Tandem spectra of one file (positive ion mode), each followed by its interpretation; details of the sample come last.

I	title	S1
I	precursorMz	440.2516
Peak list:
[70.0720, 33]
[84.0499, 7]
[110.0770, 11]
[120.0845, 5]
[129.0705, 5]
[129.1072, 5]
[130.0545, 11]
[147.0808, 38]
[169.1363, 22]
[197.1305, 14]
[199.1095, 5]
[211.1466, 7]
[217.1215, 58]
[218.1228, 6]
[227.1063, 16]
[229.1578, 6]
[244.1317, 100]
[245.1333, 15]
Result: Tentative composition C20H34N5O6+. RT = 186 s.
Assigned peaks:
- m/z 229.1578 C16H21O+
- m/z 227.1063 C15H15O2+
- m/z 217.1215 C14H17O2+
- m/z 211.1466 C16H19+
- m/z 199.1095 C9H15N2O3+
- m/z 147.0808 C10H11O+
- m/z 129.0705 C10H9+

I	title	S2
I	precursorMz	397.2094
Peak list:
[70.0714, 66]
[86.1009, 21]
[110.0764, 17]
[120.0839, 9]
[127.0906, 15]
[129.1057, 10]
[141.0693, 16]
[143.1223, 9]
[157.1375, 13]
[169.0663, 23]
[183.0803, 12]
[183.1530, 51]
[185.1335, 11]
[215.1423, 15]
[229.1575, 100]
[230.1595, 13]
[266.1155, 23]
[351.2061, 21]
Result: C18H29N4O6+; most likely C18H28N4O6 as [M+H]+. No structure assigned. RT = 185 s

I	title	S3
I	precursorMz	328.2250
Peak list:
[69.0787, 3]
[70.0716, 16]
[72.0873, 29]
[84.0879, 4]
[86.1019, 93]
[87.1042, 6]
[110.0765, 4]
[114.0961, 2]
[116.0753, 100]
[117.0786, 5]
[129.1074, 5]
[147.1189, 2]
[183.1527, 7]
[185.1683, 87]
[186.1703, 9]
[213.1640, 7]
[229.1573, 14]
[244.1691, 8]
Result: Tentative composition C16H30N3O4+. Much of the strong signal is not assigned to this ion. RT = 167 s

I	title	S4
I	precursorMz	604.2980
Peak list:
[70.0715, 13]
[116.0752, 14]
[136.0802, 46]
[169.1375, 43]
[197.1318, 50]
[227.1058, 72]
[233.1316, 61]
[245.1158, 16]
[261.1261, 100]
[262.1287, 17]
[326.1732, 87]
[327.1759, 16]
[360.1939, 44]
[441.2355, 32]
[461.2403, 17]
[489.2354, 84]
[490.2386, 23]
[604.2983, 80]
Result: [M+H]+ of C29H41N5O9; probably beta-casochemotide-1, CC(C)C(NC(=O)C1CCCN1C(=O)C(N)Cc1ccc(O)cc1)C(=O)NC(CCC(=O)O)C(=O)N1CCCC1C(=O)O or a near isomer. Likely class: Polypeptides. RT = 178 s.
Ranked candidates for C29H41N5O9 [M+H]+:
- beta-casochemotide-1, CC(C)C(NC(=O)C1CCCN1C(=O)C(N)Cc1ccc(O)cc1)C(=O)NC(CCC(=O)O)C(=O)N1CCCC1C(=O)O, p=74%
- something else, p=26%
Assigned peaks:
- m/z 604.2983 precursor
- m/z 489.2354 C24H33N4O7+ (C5H9NO2 lost)
- m/z 233.1316 C18H17+
- m/z 227.1058 C15H15O2+
- m/z 197.1318 C15H17+

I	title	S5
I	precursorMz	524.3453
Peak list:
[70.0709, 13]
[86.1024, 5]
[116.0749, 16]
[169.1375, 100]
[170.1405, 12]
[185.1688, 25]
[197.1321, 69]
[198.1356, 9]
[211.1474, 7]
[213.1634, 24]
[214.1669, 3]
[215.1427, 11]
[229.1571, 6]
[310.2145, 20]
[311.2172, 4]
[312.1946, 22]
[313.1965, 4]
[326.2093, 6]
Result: C26H46N5O6+; most likely C26H45N5O6 as [M+H]+. No structure assigned. RT = 199 s

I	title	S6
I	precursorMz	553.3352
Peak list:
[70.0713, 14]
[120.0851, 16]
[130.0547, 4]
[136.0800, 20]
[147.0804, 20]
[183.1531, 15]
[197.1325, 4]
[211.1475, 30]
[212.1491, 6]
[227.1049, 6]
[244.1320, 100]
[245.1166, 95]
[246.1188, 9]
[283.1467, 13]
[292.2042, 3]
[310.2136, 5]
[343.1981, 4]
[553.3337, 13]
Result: Tentatively CC(C)CC(N)C(=O)N1CCCC1C(=O)NC(C(=O)N1CCCC1C(=O)NC(CCC(N)=O)C(=O)O)C(C)C or a related isomer (C26H44N6O7, [M+H]+). RT = 180 s.
Ranked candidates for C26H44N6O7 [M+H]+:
- CC(C)CC(N)C(=O)N1CCCC1C(=O)NC(C(=O)N1CCCC1C(=O)NC(CCC(N)=O)C(=O)O)C(C)C, p=58%
- CCC(C)C(N)C(=O)N1CCCC1C(=O)NC(C(=O)N1CCCC1C(=O)NC(CCC(N)=O)C(=O)O)C(C)C (in silico), p=5%
- something else, p=37%
Assigned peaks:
- m/z 553.3337 precursor
- m/z 310.2136 C16H28N3O3+
- m/z 283.1467 C22H19+
- m/z 227.1049 C11H11N6+
- m/z 211.1475 C16H19+
- m/z 197.1325 C15H17+
- m/z 147.0804 C10H11O+

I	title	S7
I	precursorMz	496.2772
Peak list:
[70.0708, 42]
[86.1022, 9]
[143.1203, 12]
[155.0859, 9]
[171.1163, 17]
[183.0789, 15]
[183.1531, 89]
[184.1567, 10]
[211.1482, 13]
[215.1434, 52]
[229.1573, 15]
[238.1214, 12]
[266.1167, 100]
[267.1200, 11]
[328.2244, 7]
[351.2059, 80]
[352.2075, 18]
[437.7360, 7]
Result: C23H38N5O7+; most likely C23H37N5O7 as [M+H]+. No structure assigned. A better scan would help confirm this. RT = 200 s.
Assigned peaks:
- m/z 351.2059 C22H27N2O2+ (CH11N3O5 lost)
- m/z 328.2244 C16H30N3O4+ (C7H8N2O3 lost)
- m/z 266.1167 C17H16NO2+
- m/z 215.1434 C15H19O+
- m/z 211.1482 C16H19+
- m/z 171.1163 C13H15+
- m/z 155.0859 C12H11+

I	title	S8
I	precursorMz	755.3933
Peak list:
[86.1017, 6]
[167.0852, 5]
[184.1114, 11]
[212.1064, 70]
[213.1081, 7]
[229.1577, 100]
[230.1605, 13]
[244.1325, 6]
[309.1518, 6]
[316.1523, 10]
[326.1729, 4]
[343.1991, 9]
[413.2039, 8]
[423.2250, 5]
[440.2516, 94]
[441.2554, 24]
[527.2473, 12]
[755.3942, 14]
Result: C33H55N8O12+; most likely C33H54N8O12 as [M+H]+. No structure assigned. RT = 196 s.
Assigned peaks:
- m/z 755.3942 precursor
- m/z 309.1518 C9H21N6O6+
- m/z 212.1064 C14H14NO+
- m/z 184.1114 C13H14N+
- m/z 167.0852 C13H11+

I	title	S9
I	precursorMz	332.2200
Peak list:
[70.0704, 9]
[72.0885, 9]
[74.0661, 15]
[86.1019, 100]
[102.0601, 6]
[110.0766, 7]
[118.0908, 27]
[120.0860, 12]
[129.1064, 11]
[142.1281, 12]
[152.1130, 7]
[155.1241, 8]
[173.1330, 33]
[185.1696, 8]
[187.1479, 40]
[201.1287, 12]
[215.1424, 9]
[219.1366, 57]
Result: Tentative composition C15H30N3O5+. Much of the strong signal is not assigned to this ion. RT = 175 s

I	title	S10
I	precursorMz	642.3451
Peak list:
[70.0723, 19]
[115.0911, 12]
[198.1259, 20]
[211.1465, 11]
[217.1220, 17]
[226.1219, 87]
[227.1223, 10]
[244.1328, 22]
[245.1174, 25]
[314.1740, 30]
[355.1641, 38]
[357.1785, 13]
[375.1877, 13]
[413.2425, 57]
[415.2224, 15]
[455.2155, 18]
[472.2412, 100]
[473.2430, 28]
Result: C28H48N7O10+; most likely C28H47N7O10 as [M+H]+. No structure assigned. A better scan would help confirm this. RT = 187 s.
Assigned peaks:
- m/z 375.1877 C15H27N4O7+
- m/z 355.1641 C15H23N4O6+
- m/z 245.1174 C15H17O3+
- m/z 244.1328 C15H18NO2+
- m/z 226.1219 C15H16NO+
- m/z 217.1220 C14H17O2+

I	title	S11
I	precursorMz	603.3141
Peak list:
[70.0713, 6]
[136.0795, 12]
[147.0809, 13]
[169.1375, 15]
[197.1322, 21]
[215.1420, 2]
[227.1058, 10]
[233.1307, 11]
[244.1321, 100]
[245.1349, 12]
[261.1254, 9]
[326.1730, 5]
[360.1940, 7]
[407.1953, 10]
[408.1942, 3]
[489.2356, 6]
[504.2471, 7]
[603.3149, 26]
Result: [M+H]+ of C29H42N6O8; probably CC(C)C(N)C(=O)N1CCCC1C(=O)NC(Cc1ccc(O)cc1)C(=O)N1CCCC1C(=O)NC(CCC(N)=O)C(=O)O or a near isomer. Likely class: Polypeptides. RT = 171 s.
Ranked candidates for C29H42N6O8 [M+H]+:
- CC(C)C(N)C(=O)N1CCCC1C(=O)NC(Cc1ccc(O)cc1)C(=O)N1CCCC1C(=O)NC(CCC(N)=O)C(=O)O, p=76%
- something else, p=24%
Assigned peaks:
- m/z 603.3149 precursor
- m/z 504.2471 C24H34N5O7+ (C5H9NO lost)
- m/z 489.2356 C24H33N4O7+ (C5H10N2O lost)
- m/z 261.1254 C14H17N2O3+
- m/z 197.1322 C15H17+
- m/z 147.0809 C10H11O+

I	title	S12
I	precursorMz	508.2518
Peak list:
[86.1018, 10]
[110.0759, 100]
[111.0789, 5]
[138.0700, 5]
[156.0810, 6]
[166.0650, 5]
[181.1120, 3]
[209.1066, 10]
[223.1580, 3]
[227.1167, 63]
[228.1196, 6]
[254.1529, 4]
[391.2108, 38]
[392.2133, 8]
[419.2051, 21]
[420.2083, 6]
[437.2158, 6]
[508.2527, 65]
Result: C22H34N7O7+; most likely C22H33N7O7 as [M+H]+. No structure assigned. Likely class: Polypeptides. RT = 167 s.
Ranked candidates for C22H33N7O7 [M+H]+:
- CC(C)CC(NC(=O)CNC(=O)C1CCC(=O)N1)C(=O)NC(Cc1cnc[nH]1)C(=O)NC(C)C(=O)O (in silico), p=12%
- CCC(C)C(NC(=O)CNC(=O)C1CCC(=O)N1)C(=O)NC(Cc1cnc[nH]1)C(=O)NC(C)C(=O)O (in silico), p=7%
- something else, p=81%
Assigned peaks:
- m/z 508.2527 precursor
- m/z 437.2158 C19H29N6O6+ (C3H5NO lost)
- m/z 419.2051 C19H27N6O5+ (C3H7NO2 lost)
- m/z 391.2108 C18H27N6O4+ (C4H7NO3 lost)
- m/z 209.1066 C14H13N2+
- m/z 166.0650 C12H8N+
- m/z 156.0810 C11H10N+

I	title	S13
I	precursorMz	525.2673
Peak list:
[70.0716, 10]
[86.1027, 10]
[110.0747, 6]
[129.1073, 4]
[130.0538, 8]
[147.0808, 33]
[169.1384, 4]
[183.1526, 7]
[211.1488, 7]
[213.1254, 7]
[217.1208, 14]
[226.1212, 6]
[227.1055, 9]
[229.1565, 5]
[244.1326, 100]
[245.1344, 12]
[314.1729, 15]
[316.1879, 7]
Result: Tentative composition C23H37N6O8+. RT = 180 s.
Assigned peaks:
- m/z 316.1879 C14H26N3O5+
- m/z 244.1326 C15H18NO2+
- m/z 229.1565 C11H21N2O3+
- m/z 211.1488 C16H19+
- m/z 147.0808 C10H11O+

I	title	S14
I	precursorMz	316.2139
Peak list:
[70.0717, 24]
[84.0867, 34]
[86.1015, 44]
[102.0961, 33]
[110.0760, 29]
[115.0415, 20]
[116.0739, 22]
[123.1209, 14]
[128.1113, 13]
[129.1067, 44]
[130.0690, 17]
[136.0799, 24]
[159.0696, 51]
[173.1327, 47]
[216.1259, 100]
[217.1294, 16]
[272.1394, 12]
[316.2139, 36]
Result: C16H30NO5+; most likely C16H29NO5 as [M+H]+. No structure assigned. Much of the strong signal is not assigned to this ion. RT = 164 s

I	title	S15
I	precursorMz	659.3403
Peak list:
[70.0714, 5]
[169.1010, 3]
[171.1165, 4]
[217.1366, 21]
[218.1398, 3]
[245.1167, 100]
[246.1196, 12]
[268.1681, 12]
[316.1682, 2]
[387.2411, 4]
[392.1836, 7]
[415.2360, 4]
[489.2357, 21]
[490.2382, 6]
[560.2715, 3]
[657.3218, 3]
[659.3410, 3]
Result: [M+H]+ of C32H46N6O9; probably CC(NC(=O)C(N)C(C)C)C(=O)N1CCCC1C(=O)NC(Cc1ccccc1)C(=O)N1CCCC1C(=O)NC(CCC(=O)O)C(=O)O or a near isomer. Likely class: Carboxylic acids and derivatives. RT = 193 s.
Ranked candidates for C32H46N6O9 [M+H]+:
- CC(NC(=O)C(N)C(C)C)C(=O)N1CCCC1C(=O)NC(Cc1ccccc1)C(=O)N1CCCC1C(=O)NC(CCC(=O)O)C(=O)O, p=80%
- something else, p=20%
Assigned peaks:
- m/z 659.3410 precursor
- m/z 171.1165 C13H15+

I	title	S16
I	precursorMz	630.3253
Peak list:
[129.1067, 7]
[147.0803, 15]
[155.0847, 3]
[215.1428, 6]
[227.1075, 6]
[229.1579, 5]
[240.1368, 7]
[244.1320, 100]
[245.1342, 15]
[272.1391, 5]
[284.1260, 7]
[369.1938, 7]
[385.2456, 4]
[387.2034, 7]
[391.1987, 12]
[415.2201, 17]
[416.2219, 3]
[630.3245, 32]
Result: C30H44N7O8+; most likely C30H43N7O8 as [M+H]+. No structure assigned. Likely class: Polypeptides. A better scan would help confirm this. RT = 177 s.
Ranked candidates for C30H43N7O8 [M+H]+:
- NCCCCC(NC(=O)C1CCC(=O)N1)C(=O)NC(Cc1ccccc1)C(=O)N1CCCC1C(=O)NC(CCC(N)=O)C(=O)O (in silico), p=19%
- something else, p=81%
Assigned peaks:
- m/z 630.3245 precursor
- m/z 272.1391 C15H18N3O2+
- m/z 229.1579 C16H21O+
- m/z 227.1075 C15H15O2+
- m/z 215.1428 C15H19O+
- m/z 147.0803 C10H11O+

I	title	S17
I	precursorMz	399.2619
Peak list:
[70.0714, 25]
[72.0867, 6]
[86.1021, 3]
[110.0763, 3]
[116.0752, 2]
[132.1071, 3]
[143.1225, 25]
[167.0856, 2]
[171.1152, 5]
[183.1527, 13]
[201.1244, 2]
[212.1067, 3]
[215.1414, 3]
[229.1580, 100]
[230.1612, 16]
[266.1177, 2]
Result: C19H35N4O5+; most likely C19H34N4O5 as [M+H]+. No structure assigned. A better scan would help confirm this. RT = 182 s.
Ranked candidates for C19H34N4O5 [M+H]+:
- CCC(C)C(NC(=O)C1CCCN1C(=O)C(NC(=O)C(C)N)C(C)C)C(=O)O, p=19%
- something else, p=81%
Assigned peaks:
- m/z 229.1580 C16H21O+ (C3H14N4O4 lost)

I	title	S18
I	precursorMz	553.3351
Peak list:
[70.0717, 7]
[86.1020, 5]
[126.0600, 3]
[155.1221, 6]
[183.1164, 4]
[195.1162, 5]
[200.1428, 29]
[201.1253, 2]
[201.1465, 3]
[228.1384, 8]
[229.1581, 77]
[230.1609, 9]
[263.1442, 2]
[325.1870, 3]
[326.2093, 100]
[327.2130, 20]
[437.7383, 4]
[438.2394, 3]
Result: Tentatively CCC(C)C(NC(=O)C(N)CC(N)=O)C(=O)N1CCCC1C(=O)N1CCCC1C(=O)NC(CC(C)C)C(=O)O or a related isomer (C26H44N6O7, [M+H]+). Likely class: Polypeptides. RT = 203 s.
Ranked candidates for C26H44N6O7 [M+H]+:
- CCC(C)C(NC(=O)C(N)CC(N)=O)C(=O)N1CCCC1C(=O)N1CCCC1C(=O)NC(CC(C)C)C(=O)O, p=30%
- CCC(C)C(NC(=O)C1CCCN1C(=O)C1CCCN1C(=O)C(NC(=O)C(N)CC(N)=O)C(C)CC)C(=O)O (in silico), p=10%
- something else, p=60%
Assigned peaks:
- m/z 229.1581 C16H21O+
- m/z 228.1384 C15H18NO+
- m/z 200.1428 C14H18N+
- m/z 195.1162 C15H15+
- m/z 183.1164 C14H15+

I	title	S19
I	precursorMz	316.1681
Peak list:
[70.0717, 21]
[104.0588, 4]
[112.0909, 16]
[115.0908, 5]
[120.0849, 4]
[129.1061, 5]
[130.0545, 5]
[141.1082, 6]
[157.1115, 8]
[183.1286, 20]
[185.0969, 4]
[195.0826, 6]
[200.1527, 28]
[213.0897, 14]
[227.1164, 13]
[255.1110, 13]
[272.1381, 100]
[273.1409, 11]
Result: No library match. Tentative formulas, best first: C17H22N3O3+, score 0.18. RT = 179 s

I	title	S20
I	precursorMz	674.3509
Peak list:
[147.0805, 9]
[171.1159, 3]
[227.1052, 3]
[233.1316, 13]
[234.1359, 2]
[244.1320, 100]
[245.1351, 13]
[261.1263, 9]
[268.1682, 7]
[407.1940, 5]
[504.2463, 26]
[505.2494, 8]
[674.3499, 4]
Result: Tentatively CC(N)C(=O)NC(C(=O)N1CCCC1C(=O)NC(Cc1ccc(O)cc1)C(=O)N1CCCC1C(=O)NC(CCC(N)=O)C(=O)O)C(C)C or a related isomer (C32H47N7O9, [M+H]+). RT = 173 s.
Ranked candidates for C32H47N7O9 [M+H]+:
- CC(N)C(=O)NC(C(=O)N1CCCC1C(=O)NC(Cc1ccc(O)cc1)C(=O)N1CCCC1C(=O)NC(CCC(N)=O)C(=O)O)C(C)C, p=51%
- something else, p=49%
Assigned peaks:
- m/z 674.3499 precursor
- m/z 233.1316 C18H17+
- m/z 147.0805 C10H11O+

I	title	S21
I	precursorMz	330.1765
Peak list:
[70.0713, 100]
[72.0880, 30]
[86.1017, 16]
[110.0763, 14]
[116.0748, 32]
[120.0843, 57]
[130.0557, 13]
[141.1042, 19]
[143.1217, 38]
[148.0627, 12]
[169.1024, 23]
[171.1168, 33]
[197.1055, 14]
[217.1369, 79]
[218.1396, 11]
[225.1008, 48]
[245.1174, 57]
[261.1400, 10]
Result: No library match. Formula: undetermined. RT = 195 s

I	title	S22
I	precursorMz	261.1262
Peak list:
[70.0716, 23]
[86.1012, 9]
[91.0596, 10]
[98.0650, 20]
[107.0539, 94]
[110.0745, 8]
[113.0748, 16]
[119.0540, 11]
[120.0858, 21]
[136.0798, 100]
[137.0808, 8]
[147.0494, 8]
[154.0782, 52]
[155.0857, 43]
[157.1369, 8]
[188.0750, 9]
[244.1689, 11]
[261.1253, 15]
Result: Tentative composition C14H17N2O3+. A better scan would help confirm this. Much of the strong signal is not assigned to this ion. RT = 165 s

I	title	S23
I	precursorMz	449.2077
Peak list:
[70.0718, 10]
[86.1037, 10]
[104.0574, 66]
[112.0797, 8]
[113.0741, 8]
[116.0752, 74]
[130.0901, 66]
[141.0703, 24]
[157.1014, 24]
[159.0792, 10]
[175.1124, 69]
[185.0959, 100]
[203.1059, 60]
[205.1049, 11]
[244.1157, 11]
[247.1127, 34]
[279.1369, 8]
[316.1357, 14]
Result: Tentatively CSCCC(NC(=O)C(NC(=O)C(N)C(C)O)C(C)O)C(=O)N1CCCC1C(=O)O or a related isomer (C18H32N4O7S, [M+H]+). Likely class: Carboxylic acids and derivatives. RT = 165 s.
Ranked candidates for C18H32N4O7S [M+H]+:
- CSCCC(NC(=O)C(NC(=O)C(N)C(C)O)C(C)O)C(=O)N1CCCC1C(=O)O, p=56%
- something else, p=44%
Assigned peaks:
- m/z 279.1369 C11H23N2O4S+ (C7H10N2O3 lost)
- m/z 247.1127 C10H19N2O3S+
- m/z 205.1049 C13H17S+
- m/z 203.1059 C13H15O2+
- m/z 185.0959 C13H13O+
- m/z 175.1124 C12H15O+
- m/z 157.1014 C12H13+
- m/z 141.0703 C11H9+

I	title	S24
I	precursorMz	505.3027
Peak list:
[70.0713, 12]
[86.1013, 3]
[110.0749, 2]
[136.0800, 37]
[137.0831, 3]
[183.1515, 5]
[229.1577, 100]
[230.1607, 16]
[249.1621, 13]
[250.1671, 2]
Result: Tentatively CCC(C)C(NC(=O)C1CCCN1C(=O)C(NC(=O)C(N)Cc1ccc(O)cc1)C(C)CC)C(=O)O or a related isomer (C26H40N4O6, [M+H]+). RT = 204 s.
Ranked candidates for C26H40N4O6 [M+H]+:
- CCC(C)C(NC(=O)C1CCCN1C(=O)C(NC(=O)C(N)Cc1ccc(O)cc1)C(C)CC)C(=O)O, p=38%
- CCC(C)C(NC(=O)C1CCCN1C(=O)C(CC(C)C)NC(=O)C(N)Cc1ccc(O)cc1)C(=O)O (in silico), p=3%
- CCC(C)C(NC(=O)C(N)Cc1ccc(O)cc1)C(=O)N1CCCC1C(=O)NC(CC(C)C)C(=O)O (in silico), p=3%
- something else, p=56%
Assigned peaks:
- m/z 249.1621 C19H21+

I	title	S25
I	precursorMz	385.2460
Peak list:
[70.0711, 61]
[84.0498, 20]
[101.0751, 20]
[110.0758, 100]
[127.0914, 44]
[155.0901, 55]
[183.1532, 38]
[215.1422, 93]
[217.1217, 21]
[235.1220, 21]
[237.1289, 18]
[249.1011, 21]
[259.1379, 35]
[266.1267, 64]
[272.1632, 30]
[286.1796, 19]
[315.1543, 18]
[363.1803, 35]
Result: Composition C18H33N4O5+; not identified further. A better scan would help confirm this. Much of the strong signal is not assigned to this ion. RT = 170 s

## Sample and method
Organism or sample type: Staphylococcus aureus
Instrument: maXis
Preparation in this study: Untargeted reversed-phase C18 HRLC-MS/MS on a maXis instrument.
Sample: medium: CA-MHB; method: RP-C18 untargeted HRLC-MS/MS, maXis
Data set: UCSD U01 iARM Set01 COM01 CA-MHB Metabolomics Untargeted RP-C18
